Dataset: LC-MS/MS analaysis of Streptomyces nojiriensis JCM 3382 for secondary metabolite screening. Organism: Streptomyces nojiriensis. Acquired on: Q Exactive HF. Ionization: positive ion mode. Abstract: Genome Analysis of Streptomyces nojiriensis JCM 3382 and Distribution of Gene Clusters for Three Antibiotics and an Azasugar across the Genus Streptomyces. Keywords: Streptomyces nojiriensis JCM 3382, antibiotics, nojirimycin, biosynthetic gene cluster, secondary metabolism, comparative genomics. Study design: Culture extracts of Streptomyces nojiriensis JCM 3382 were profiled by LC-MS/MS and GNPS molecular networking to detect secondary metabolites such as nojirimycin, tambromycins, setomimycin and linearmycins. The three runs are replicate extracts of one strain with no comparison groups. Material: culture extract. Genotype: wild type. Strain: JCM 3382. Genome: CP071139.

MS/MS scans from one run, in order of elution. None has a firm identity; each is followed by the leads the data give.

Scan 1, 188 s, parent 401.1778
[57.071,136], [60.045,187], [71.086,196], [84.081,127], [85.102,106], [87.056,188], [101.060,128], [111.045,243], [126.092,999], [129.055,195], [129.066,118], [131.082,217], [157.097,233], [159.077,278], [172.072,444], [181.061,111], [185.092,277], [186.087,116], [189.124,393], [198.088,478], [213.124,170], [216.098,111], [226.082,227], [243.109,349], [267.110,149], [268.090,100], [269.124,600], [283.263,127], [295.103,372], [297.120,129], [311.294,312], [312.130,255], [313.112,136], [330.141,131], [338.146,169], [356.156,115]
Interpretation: Fragments with one fitting formula: 172.072 C6H10N3O3+, 159.077 C6H11N2O3+, 157.097 C7H13N2O2+, 131.082 C5H11N2O2+, 129.066 C5H9N2O2+, 129.055 C6H9O3+, 126.092 C7H12NO+, 111.045 C6H7O2+, 101.060 C5H9O2+, 87.056 C3H7N2O+, 84.081 C5H10N+. Candidate ion formulas, none certain: C15H25N6O7+, score 0.23.

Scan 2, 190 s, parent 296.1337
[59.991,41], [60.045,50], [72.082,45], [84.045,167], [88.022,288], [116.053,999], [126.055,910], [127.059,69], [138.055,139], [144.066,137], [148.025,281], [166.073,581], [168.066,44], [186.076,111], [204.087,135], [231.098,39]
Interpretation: Fragments with one fitting formula: 166.073 C6H8N5O+, 144.066 C6H10NO3+, 126.055 C6H8NO2+, 84.045 C4H6NO+. Often a marker: 84.045 (glutamate or glutamine fragment); isomers are possible.

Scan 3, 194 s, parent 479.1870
[84.045,32], [89.060,99] "C4H9O2+", [126.055,348] "C6H8NO2+", [127.059,34], [133.086,47] "C6H13O3+", [138.055,999] "C7H8NO2+", [139.059,58], [144.066,153] "C6H10NO3+", [168.066,338] "C8H10NO3+", [186.076,280] "C8H12NO4+", [204.087,342] "C8H14NO5+", [477.171,87]
Interpretation: Likely (NAG)(NAM)-None, CC(=O)NC1C(OC2C(CO)OC(O)C(NC(C)=O)C2OC(C)C(=O)O)OC(CO)C(O)C1O or a close isomer (C19H32N2O13, [M+H-H2O]+). Likely class: Organooxygen compounds.
Possible structures (probability): 0.47 (NAG)(NAM)-None, CC(=O)NC1C(OC2C(CO)OC(O)C(NC(C)=O)C2OC(C)C(=O)O)OC(CO)C(O)C1O as [M+H-H2O]+ | 0.07 (NAG)(anNAM)-None, CC(=O)NC1C(OC2C3COC(O3)C(NC(C)=O)C2OC(C)C(=O)O)OC(CO)C(O)C1O as [M+H]+ | 0.07 beta-MurNAc-(1->4)-GlcpNAc, CC(=O)NC1C(O)OC(CO)C(OC2OC(CO)C(O)C(OC(C)C(=O)O)C2NC(C)=O)C1O as [M+H-H2O]+ | 0.03 CC(=O)NC1C(OC(=O)C(C)OC2C(O)C(CO)OC(O)C2NC(C)=O)OC(CO)C(O)C1O as [M+H-H2O]+ | 0.36 something else

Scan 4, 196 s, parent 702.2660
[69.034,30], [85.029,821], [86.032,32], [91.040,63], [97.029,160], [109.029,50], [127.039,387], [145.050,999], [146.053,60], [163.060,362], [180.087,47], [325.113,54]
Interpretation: Fragments with one fitting formula: 163.060 C6H11O5+, 145.050 C6H9O4+, 127.039 C6H7O3+, 109.029 C6H5O2+, 97.029 C5H5O2+, 91.040 C3H7O3+, 85.029 C4H5O2+. Often a marker: 163.060 (hexose oxonium); isomers are possible.

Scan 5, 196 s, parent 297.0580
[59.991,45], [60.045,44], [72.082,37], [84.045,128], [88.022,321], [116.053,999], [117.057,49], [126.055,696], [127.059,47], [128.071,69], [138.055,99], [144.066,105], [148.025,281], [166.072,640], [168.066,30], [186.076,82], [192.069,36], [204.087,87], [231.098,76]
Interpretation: Fragments with one fitting formula: 166.072 C6H8N5O+, 144.066 C6H10NO3+, 138.055 C7H8NO2+, 126.055 C6H8NO2+, 84.045 C4H6NO+.

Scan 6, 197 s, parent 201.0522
[57.034,31], [98.985,999] "H4O4P+ (loss of C5H10O2)", [111.044,37], [127.016,760] "C2H8O4P+ (loss of C3H6O2)", [132.012,126], [135.092,44], [153.066,57], [154.086,42], [160.060,36], [165.066,34], [183.076,61]
Interpretation: Ion C5H14O6P+, likely [M+H]+ of C5H13O6P; structure open. The call may need more than this one scan.
Possible structures for C5H13O6P [M+H]+ (probability): 0.28 2,3-dihydroxypropyl ethyl hydrogen phosphate, CCOP(=O)(O)OCC(O)CO | 0.14 1,3-dihydroxypropan-2-yl ethyl hydrogen phosphate, CCOP(=O)(O)OC(CO)CO | 0.58 something else

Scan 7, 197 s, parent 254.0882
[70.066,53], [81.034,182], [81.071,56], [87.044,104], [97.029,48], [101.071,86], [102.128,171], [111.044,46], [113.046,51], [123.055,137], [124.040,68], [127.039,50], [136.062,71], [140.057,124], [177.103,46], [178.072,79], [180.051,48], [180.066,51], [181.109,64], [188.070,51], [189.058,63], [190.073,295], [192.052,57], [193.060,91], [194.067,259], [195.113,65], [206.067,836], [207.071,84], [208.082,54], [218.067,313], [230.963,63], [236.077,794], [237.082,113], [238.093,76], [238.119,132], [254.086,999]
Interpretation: Mass differences fit 2 H2O to 218.067, C2H4O2 to 194.067, CH2O2 + H2O to 190.073. Fragments with one fitting formula: 136.062 C5H6N5+, 123.055 C6H7N2O+, 101.071 C4H9N2O+, 87.044 C4H7O2+.

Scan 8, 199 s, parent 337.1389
[57.071,313] "C4H9+", [71.086,154] "C5H11+", [74.097,131] "C4H12N+", [81.034,144] "C5H5O+", [83.086,141] "C6H11+", [84.081,137] "C5H10N+", [89.060,212] "C4H9O2+", [91.055,186] "C7H7+", [97.102,132] "C7H13+", [98.985,836], [109.029,168] "C6H5O2+", [116.053,434], [120.044,177] "C7H6NO+", [121.065,161] "C8H9O+", [130.065,650] "C9H8N+", [132.045,147] "C8H6NO+", [144.066,193] "C6H10NO3+ (loss of C10H11NO3)", [150.055,246] "C8H8NO2+ (loss of C8H13NO4)", [158.060,456] "C10H8NO+ (loss of C6H13NO5)", [168.065,139] "C8H10NO3+ (loss of C8H11NO3)", [173.022,185], [175.087,929] "C10H11N2O+ (loss of C6H10O5)", [181.061,134] "C8H9N2O3+ (loss of C8H12O3)", [187.086,154] "C11H11N2O+ (loss of C5H10O5)", [188.092,738] "C8H14NO4+ (loss of C8H7NO2)", [201.124,145] "C9H17N2O3+ (loss of C7H4O3)", [204.052,193], [204.125,490], [219.134,143], [253.097,154] "C15H13N2O2+ (loss of CH8O4)", [263.033,201], [301.120,177] "C16H17N2O4+ (loss of 2 H2O)", [319.130,639] "C16H19N2O5+ (loss of H2O)", [320.134,166], [335.145,198], [337.140,999] "C16H21N2O6+ (precursor)"
Interpretation: Tentative composition C16H21N2O6+. The call may need more than this one scan.

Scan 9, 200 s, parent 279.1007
[57.071,84] "C4H9+", [86.061,653] "C4H8NO+ (loss of C6H11NO4S)", [98.061,59] "C5H8NO+ (loss of C5H11NO4S)", [108.048,38], [116.053,37], [130.050,40] "C5H8NO3+ (loss of C5H11NO2S)", [144.066,402] "C6H10NO3+ (loss of C4H9NO2S)", [149.023,999] "C8H5O3+ (loss of C2H14N2O2S)", [149.075,121] "C5H13N2OS+ (loss of C5H6O4)", [150.027,62], [192.150,44], [215.103,36], [234.149,63], [238.155,57], [260.115,50], [261.127,32]
Interpretation: Tentatively gamma-Glutamylmethionine, CSCCC(NC(=O)CCC(N)C(=O)O)C(=O)O or a related isomer (C10H18N2O5S, [M+H]+). The call may need more than this one scan.
Possible structures for C10H18N2O5S [M+H]+ (probability): 0.48 gamma-Glutamylmethionine, CSCCC(NC(=O)CCC(N)C(=O)O)C(=O)O | 0.52 something else

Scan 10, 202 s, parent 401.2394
[57.071,81] "C4H9+", [71.086,113] "C5H11+", [84.081,86] "C5H10N+", [85.102,57] "C6H13+", [101.060,67] "C5H9O2+", [111.044,113] "C6H7O2+", [116.053,31], [126.092,999] "C7H12NO+", [127.016,66], [127.095,64], [129.055,111] "C6H9O3+", [143.118,44] "C7H15N2O+", [172.072,43] "C6H10N3O3+", [185.128,36], [189.124,328] "C8H17N2O3+", [198.088,36], [213.066,44] "C12H9N2O2+ (loss of C6H24N2O4)", [213.123,149] "C10H17N2O3+ (loss of C8H16N2O3)", [269.124,38], [283.263,86], [311.294,158], [312.297,46]
Interpretation: Tentative composition C18H33N4O6+.

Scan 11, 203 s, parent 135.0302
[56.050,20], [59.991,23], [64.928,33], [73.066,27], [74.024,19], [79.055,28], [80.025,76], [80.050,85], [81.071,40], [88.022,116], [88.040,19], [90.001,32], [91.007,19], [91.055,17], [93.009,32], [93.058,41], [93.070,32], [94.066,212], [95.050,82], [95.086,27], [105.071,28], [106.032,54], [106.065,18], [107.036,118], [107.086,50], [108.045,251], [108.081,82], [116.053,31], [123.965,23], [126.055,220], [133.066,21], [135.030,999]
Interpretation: Mass differences fit CO to 107.036. Fragments with one fitting formula: 107.036 C4H3N4+, 74.024 C2H4NO2+.

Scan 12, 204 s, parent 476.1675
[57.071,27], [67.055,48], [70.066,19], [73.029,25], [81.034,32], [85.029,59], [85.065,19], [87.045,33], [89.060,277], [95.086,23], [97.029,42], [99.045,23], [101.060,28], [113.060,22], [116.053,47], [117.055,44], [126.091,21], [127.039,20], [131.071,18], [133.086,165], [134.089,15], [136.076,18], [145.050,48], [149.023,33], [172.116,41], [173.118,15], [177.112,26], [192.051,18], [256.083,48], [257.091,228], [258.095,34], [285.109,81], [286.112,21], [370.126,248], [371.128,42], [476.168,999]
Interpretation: Fragments with one fitting formula: 149.023 C8H5O3+, 145.050 C6H9O4+, 133.086 C6H13O3+, 131.071 C6H11O3+, 127.039 C6H7O3+, 126.091 C7H12NO+, 117.055 C5H9O3+, 113.060 C6H9O2+, 101.060 C5H9O2+, 99.045 C5H7O2+, 97.029 C5H5O2+, 95.086 C7H11+, 89.060 C4H9O2+, 87.045 C4H7O2+, 85.065 C5H9O+, 73.029 C3H5O2+, 70.066 C4H8N+. Often a marker: 133.086 (polyethylene glycol unit), 89.060 (polyethylene glycol unit); isomers are possible.

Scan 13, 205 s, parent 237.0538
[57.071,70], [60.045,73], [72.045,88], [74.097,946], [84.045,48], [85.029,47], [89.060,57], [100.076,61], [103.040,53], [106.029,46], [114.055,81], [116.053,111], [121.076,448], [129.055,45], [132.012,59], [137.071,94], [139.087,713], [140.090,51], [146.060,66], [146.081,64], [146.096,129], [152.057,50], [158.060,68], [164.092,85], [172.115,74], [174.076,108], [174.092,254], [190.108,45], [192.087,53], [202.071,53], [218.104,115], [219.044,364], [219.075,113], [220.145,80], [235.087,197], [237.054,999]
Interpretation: Mass differences fit H2O to 219.044. Fragments with one fitting formula: 146.081 C6H12NO3+, 139.087 C7H11N2O+, 121.076 C7H9N2+, 114.055 C5H8NO2+, 103.040 C4H7O3+, 100.076 C5H10NO+, 89.060 C4H9O2+, 84.045 C4H6NO+, 72.045 C3H6NO+.

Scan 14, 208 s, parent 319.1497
[57.071,43] "C4H9+", [81.034,34] "C5H5O+", [84.045,51] "C4H6NO+", [89.060,60] "C4H9O2+", [95.086,33] "C7H11+", [98.060,39] "C5H8NO+", [102.055,47] "C4H8NO2+", [111.045,35] "C6H7O2+", [113.060,40] "C6H9O2+", [114.055,34] "C5H8NO2+", [130.050,109] "C5H8NO3+ (loss of C8H15NO4)", [132.066,58] "C5H10NO3+ (loss of C8H13NO4)", [140.070,36] "C7H10NO2+ (loss of C6H13NO5)", [141.041,153] "C3H9O6+ (loss of C10H14N2O)", [158.081,34] "C7H12NO3+ (loss of C6H11NO4)", [175.087,63] "C10H11N2O+ (loss of C3H12O6)", [187.086,55] "C11H11N2O+ (loss of C2H12O6)", [193.097,34] "C10H13N2O2+ (loss of C3H10O5)", [205.097,100] "C11H13N2O2+ (loss of C2H10O5)", [211.108,39] "C10H15N2O3+ (loss of C3H8O4)", [216.122,33], [223.108,58] "C11H15N2O3+ (loss of C2H8O4)", [229.097,94] "C13H13N2O2+ (loss of H10O5)", [241.119,96] "C11H17N2O4+ (loss of C2H6O3)", [247.108,174] "C13H15N2O3+ (loss of H8O4)", [265.118,134] "C13H17N2O4+ (loss of 3 H2O)", [277.071,46], [283.129,160] "C13H19N2O5+ (loss of 2 H2O)", [287.124,110] "C12H19N2O6+ (loss of CH4O)", [291.118,73], [300.109,52], [301.108,33], [301.140,343] "C13H21N2O6+ (loss of H2O)", [302.118,76], [317.064,41], [319.150,999] "C13H23N2O7+ (precursor)"
Interpretation: Ion C13H23N2O7+, likely [M+H]+ of C13H22N2O7; structure open. Likely class: Diazines.

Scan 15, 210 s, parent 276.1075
[68.050,42] "C4H6N+", [69.034,75] "C4H5O+", [84.045,124] "C4H6NO+ (loss of C7H12O6)", [86.061,38] "C4H8NO+ (loss of C7H10O6)", [87.045,41] "C4H7O2+ (loss of C7H11NO5)", [97.029,69] "C5H5O2+ (loss of C6H13NO5)", [98.061,58] "C5H8NO+ (loss of C6H10O6)", [102.055,46] "C4H8NO2+ (loss of C7H10O5)", [110.060,40] "C6H8NO+ (loss of C5H10O6)", [114.055,335] "C5H8NO2+ (loss of C6H10O5)", [116.071,41] "C5H10NO2+ (loss of C6H8O5)", [126.055,157] "C6H8NO2+ (loss of C5H10O5)", [127.039,55] "C6H7O3+ (loss of C5H11NO4)", [130.050,281] "C5H8NO3+ (loss of C6H10O4)", [130.086,36] "C6H12NO2+ (loss of C5H6O5)", [138.055,195] "C7H8NO2+ (loss of C4H10O5)", [144.066,82] "C6H10NO3+ (loss of C5H8O4)", [147.077,61], [157.050,56] "C7H9O4+ (loss of C4H9NO3)", [168.066,59] "C8H10NO3+ (loss of C3H8O4)", [195.077,42], [197.092,44], [210.076,53] "C10H12NO4+ (loss of CH6O3)", [212.092,53] "C10H14NO4+ (loss of CH2O2 + H2O)", [213.087,44], [214.107,73] "C10H16NO4+ (loss of CH2O3)", [230.103,173] "C10H16NO5+ (loss of CH2O2)", [230.139,108], [232.118,71] "C10H18NO5+ (loss of CO2)", [239.103,42], [240.086,110] "C11H14NO5+ (loss of 2 H2O)", [245.093,57], [257.114,61], [258.097,876] "C11H16NO6+ (loss of H2O)", [259.101,114], [276.108,999] "C11H18NO7+ (precursor)"
Interpretation: Ion C11H18NO7+, likely [M+H]+ of C11H17NO7; structure open.

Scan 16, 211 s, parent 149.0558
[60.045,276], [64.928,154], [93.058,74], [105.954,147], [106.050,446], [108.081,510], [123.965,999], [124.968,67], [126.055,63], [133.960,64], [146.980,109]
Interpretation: Mass differences fit HNCO to 106.050. Fragments with one fitting formula: 106.050 C3H8NO3+.
